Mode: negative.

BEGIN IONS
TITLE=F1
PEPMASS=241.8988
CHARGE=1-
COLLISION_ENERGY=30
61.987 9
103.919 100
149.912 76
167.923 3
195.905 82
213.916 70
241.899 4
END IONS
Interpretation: Reads as inorganic or metal-containing ion. Elutes at 131 s.

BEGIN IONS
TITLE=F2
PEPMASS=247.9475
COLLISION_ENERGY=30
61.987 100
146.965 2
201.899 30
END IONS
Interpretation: Reads as inorganic or metal-containing ion. Elutes at 131 s.

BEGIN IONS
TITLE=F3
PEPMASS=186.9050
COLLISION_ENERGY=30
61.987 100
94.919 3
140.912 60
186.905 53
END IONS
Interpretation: Reads as inorganic or metal-containing ion. Elutes at 132 s.

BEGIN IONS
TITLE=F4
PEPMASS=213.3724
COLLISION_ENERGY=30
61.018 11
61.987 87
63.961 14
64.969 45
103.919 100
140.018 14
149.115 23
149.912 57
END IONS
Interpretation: Reads as inorganic or metal-containing ion. This scan alone may not settle the call. Elutes at 132 s.

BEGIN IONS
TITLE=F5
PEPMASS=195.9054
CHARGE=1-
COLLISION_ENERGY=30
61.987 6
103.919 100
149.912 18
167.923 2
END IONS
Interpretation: Reads as inorganic or metal-containing ion. Elutes at 133 s.

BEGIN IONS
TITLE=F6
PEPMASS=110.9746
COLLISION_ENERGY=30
79.956 20
80.964 1 HO3S- (loss of CH2O)
81.969 1
83.012 1
95.933 4
95.951 6
110.975 100 CH3O4S- (precursor)
END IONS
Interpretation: [M-H]- of CH4O4S, probably Methyl bisulfate, COS(=O)(=O)O. Likely class: Organic sulfuric acids and derivatives. Elutes at 133 s.
Possible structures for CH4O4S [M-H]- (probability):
Methyl bisulfate, COS(=O)(=O)O: 0.78
something else: 0.22

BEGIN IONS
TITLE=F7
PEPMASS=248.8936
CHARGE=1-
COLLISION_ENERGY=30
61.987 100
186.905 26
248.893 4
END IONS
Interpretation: Reads as inorganic or metal-containing ion. Elutes at 134 s.

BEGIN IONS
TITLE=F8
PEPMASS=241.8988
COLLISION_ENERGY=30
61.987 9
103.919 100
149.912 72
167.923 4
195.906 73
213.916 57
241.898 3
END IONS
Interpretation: Reads as inorganic or metal-containing ion. Elutes at 134 s.

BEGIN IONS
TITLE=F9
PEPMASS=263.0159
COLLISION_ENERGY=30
61.987 100
72.992 8 C2HO3-
99.008 13 C4H3O3-
103.919 4
111.008 6 C5H3O3-
112.987 12 C4HO4-
117.018 8 C4H5O4-
173.008 9 C6H5O6- (loss of CH2N2O3)
200.020 5
END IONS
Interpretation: Ion formula probably C7H7N2O9-. Elutes at 135 s.

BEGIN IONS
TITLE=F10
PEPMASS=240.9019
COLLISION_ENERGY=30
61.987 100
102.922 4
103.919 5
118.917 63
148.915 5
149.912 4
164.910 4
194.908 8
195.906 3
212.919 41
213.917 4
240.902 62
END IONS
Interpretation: Reads as inorganic or metal-containing ion. Elutes at 135 s.

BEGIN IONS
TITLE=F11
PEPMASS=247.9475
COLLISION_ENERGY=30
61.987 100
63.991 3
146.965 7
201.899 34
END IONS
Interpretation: Reads as inorganic or metal-containing ion. Elutes at 135 s.

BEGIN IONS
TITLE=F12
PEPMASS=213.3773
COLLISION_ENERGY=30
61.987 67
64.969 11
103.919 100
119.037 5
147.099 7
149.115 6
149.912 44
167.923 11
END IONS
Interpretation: Reads as inorganic or metal-containing ion. Elutes at 135 s.

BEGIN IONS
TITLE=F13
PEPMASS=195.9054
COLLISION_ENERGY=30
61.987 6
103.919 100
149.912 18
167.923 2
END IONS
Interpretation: Reads as inorganic or metal-containing ion. Elutes at 136 s.

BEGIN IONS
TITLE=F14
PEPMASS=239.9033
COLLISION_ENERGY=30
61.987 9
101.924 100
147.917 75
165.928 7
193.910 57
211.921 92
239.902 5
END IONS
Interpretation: Reads as inorganic or metal-containing ion. Elutes at 137 s.

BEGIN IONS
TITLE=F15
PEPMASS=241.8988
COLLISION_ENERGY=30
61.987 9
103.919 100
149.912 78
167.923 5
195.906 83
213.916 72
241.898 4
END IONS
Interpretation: Reads as inorganic or metal-containing ion. Elutes at 138 s.

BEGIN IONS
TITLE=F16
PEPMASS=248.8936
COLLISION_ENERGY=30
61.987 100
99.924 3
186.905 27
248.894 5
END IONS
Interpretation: Reads as inorganic or metal-containing ion. Elutes at 138 s.

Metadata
Species: Arabidopsis thaliana
Mass spectrometer: Thermo Q Exactive HF hybrid Orbitrap
Run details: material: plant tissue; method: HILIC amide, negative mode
Study: Arabidopsis Nit1 knockout metabolomics
